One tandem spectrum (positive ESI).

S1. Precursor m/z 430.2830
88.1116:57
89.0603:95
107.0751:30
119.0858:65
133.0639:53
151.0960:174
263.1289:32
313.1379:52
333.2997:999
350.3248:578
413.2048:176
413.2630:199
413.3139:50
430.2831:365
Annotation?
Precursor loses SO3 to 350.3248. Small ions: 119.0858 C9H11+, 89.0603 C4H9O2+, 88.1116 C5H14N+. Formula: undetermined. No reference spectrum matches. tR 1.2 min.

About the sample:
Species: Mus musculus
This injection: treatment: high-fat diet plus streptozotocin; material: sciatic nerve; time: 16 weeks of age; strain: C57BL/6
Dataset: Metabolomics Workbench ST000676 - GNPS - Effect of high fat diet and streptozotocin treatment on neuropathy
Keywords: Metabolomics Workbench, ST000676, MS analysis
